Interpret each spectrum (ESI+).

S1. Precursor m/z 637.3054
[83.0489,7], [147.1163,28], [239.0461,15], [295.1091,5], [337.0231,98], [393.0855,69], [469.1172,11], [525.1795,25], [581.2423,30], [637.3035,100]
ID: Tentatively CC(C)(C)c1ccc(OP2(=O)OCC3(CO2)COP(=O)(Oc2ccc(C(C)(C)C)cc2C(C)(C)C)OC3)c(C(C)(C)C)c1 (C33H50O8P2, [M+H]+). Retention time: 16.6 min.
Peaks:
637.3035 C33H51O8P2+ (precursor)
581.2423 C29H43O8P2+ (loss of C4H8)
525.1795 C25H35O8P2+
469.1172 C21H27O8P2+
393.0855 C15H23O8P2+
337.0231 C11H15O8P2+
295.1091 C15H20O4P+
239.0461 C11H12O4P+
147.1163 C11H15+
83.0489 C5H7O+
Chance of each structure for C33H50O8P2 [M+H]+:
CC(C)(C)c1ccc(OP2(=O)OCC3(CO2)COP(=O)(Oc2ccc(C(C)(C)C)cc2C(C)(C)C)OC3)c(C(C)(C)C)c1 (0.63)
something else (0.37)

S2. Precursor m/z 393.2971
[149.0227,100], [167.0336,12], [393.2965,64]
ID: Ion formula probably C22H42NaO4+. Another ion of the same compound would help confirm this. Retention time: 18.7 min.

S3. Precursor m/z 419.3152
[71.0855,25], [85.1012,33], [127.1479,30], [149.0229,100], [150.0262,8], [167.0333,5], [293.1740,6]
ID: [M+H]+ of C26H42O4; probably Diisononyl phthalate, CC(C)CCCCCCOC(=O)c1ccccc1C(=O)OCCCCCCC(C)C or a near isomer. Class: Benzene and substituted derivatives. Retention time: 19.3 min.
Peaks:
293.1740 C17H25O4+
167.0333 C8H7O4+
149.0229 C8H5O3+
127.1479 C9H19+
85.1012 C6H13+
71.0855 C5H11+
Chance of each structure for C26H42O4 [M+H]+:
Diisononyl phthalate, CC(C)CCCCCCOC(=O)c1ccccc1C(=O)OCCCCCCC(C)C (0.75)
Bis(3,5,5-trimethylhexyl) phthalate, CC(CCOC(=O)c1ccccc1C(=O)OCCC(C)CC(C)(C)C)CC(C)(C)C (0.08)
something else (0.17)

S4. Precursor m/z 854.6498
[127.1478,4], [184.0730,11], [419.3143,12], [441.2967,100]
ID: Ion formula C52H88NO8+; adduct and structure open. Another ion of the same compound would help confirm this. Retention time: 19.4 min.

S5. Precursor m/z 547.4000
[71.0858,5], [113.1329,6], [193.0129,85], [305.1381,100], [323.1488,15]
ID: Likely formula C33H54O6 ([M+H]+, ion C33H55O6+). Class: Benzene and substituted derivatives. Retention time: 21.8 min.
Peaks:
323.1488 C17H23O6+
305.1381 C17H21O5+
193.0129 C9H5O5+
113.1329 C8H17+
71.0858 C5H11+
Chance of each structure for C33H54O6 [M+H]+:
Tris(2-ethylhexyl)trimellitate, CCCCC(CC)COC(=O)c1ccc(C(=O)OCC(CC)CCCC)c(C(=O)OCC(CC)CCCC)c1 (0.30)
trioctyl benzene-1,2,4-tricarboxylate, CCCCCCCCOC(=O)c1ccc(C(=O)OCCCCCCCC)c(C(=O)OCCCCCCCC)c1 (0.15)
tris(6-methylheptyl) benzene-1,2,4-tricarboxylate, CC(C)CCCCCOC(=O)c1ccc(C(=O)OCCCCCC(C)C)c(C(=O)OCCCCCC(C)C)c1 (0.14)
something else (0.41)

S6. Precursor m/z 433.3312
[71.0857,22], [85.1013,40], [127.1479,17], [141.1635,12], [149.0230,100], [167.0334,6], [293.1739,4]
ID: Likely formula C27H44O4 ([M+H]+, ion C27H45O4+). Class: Benzene and substituted derivatives. Retention time: 19.7 min.
Peaks:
293.1739 C17H25O4+
167.0334 C8H7O4+
149.0230 C8H5O3+
141.1635 C10H21+
127.1479 C9H19+
85.1013 C6H13+
71.0857 C5H11+
Chance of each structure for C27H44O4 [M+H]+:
2-O-decyl 1-O-nonyl benzene-1,2-dicarboxylate, CCCCCCCCCCOC(=O)c1ccccc1C(=O)OCCCCCCCCC (0.30)
CC(C)CCCCCCCOC(=O)c1ccccc1C(=O)OCCCCCCC(C)C (0.03)
CC(CCCOC(=O)c1ccccc1C(=O)OCCC(C)CC(C)(C)C)CC(C)(C)C (in silico) (0.03)
something else (0.64)

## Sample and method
Mass spectrometer: impact II
Run type: blank
Data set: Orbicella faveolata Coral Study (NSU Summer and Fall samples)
